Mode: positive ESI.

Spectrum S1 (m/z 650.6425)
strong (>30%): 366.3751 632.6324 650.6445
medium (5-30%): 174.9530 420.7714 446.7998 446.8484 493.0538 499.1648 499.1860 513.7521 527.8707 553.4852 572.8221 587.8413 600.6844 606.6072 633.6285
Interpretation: Ion C42H84NO3+, likely [M+H]+ of C42H83NO3; structure open. Likely class: Sphingolipids. (p = 0.75). Retention time: 17.2 min.
Peak formulas, by exact mass: m/z 650.6445 C42H84NO3+ precursor | m/z 632.6324 C42H82NO2+ (H2O lost) | m/z 366.3751 C24H48NO+

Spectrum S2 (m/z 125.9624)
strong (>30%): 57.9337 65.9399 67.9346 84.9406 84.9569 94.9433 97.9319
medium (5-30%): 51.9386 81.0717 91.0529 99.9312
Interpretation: Precursor loses C2H4 to 97.9319, C2H4O2 to 65.9399. No formula scored well. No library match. Retention time: 17.3 min.

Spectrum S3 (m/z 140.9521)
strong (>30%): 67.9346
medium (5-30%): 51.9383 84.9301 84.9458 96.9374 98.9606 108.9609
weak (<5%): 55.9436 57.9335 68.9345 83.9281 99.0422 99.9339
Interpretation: Likely inorganic or metal-containing ion. (p = 0.80). Retention time: 17.3 min.

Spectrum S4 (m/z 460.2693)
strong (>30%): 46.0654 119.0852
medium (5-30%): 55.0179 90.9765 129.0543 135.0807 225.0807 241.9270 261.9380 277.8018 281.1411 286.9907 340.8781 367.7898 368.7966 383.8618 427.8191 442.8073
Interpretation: Small ions: 119.0852 C9H11+, 55.0179 C3H3O+, 46.0654 C2H8N+. Tentative formulas, best first: C26H38NO6+ 0.12. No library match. Retention time: 17.4 min.

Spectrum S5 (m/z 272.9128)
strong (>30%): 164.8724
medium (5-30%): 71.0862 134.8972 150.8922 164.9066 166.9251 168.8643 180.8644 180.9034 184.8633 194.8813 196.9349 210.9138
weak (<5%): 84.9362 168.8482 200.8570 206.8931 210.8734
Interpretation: Likely inorganic or metal-containing ion. (p = 0.80). Retention time: 17.5 min.

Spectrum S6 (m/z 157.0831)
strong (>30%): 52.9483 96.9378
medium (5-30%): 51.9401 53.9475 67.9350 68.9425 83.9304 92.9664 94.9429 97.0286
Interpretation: Likely inorganic or metal-containing ion. (p = 0.80). Retention time: 17.5 min.

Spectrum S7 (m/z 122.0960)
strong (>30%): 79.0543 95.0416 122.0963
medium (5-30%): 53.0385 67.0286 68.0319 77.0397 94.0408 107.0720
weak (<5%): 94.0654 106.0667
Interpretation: Ion C8H12N+, likely [M+H]+ of C8H11N; structure open. Retention time: 17.5 min.

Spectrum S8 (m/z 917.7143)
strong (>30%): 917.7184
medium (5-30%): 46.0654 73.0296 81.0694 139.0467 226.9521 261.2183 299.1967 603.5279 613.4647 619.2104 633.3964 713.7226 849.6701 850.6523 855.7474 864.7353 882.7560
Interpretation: Small ions: 81.0694 C6H9+, 46.0654 C2H8N+. No formula scored well. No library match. Retention time: 17.6 min.

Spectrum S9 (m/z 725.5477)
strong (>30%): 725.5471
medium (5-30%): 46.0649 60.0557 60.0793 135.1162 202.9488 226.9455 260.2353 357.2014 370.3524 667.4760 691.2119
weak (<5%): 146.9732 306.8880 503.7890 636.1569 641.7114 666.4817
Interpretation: Small ions: 135.1162 C10H15+, 46.0649 C2H8N+. No formula scored well. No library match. Retention time: 17.6 min.

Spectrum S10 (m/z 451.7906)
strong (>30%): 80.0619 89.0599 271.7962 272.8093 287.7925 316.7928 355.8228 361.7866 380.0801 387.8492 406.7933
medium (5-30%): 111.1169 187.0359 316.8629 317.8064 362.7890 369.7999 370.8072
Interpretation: Small ions: 111.1169 C8H15+, 89.0599 C4H9O2+. No formula scored well. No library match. Retention time: 17.6 min.

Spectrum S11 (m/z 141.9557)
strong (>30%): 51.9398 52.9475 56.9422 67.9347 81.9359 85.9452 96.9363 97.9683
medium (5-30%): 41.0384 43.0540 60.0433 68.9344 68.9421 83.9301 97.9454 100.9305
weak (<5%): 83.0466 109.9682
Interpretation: Likely inorganic or metal-containing ion. (p = 0.80). Retention time: 17.7 min.

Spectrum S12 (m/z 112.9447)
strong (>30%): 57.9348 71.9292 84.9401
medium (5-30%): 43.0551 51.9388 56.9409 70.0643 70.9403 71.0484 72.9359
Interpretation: Likely inorganic or metal-containing ion. (p = 0.80). Retention time: 17.7 min.

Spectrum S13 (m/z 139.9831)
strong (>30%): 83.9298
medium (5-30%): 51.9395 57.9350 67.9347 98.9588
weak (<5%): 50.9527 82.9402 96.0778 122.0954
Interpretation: Likely inorganic or metal-containing ion. (p = 0.80). Retention time: 17.7 min.

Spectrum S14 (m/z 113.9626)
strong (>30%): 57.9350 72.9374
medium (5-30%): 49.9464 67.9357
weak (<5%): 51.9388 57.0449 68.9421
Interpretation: Likely inorganic or metal-containing ion. (p = 0.80). Retention time: 17.8 min.

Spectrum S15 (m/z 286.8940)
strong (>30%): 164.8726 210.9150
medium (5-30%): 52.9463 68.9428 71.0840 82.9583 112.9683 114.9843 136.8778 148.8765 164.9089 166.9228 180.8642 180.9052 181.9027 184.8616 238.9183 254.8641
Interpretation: Likely inorganic or metal-containing ion. (p = 0.80). Retention time: 17.8 min.

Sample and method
Source: Homo sapiens
Mass spectrometer: 6545 Q-TOF LC/MS
Method: reversed-phase LC
Dose: 5 uL injection
Dataset: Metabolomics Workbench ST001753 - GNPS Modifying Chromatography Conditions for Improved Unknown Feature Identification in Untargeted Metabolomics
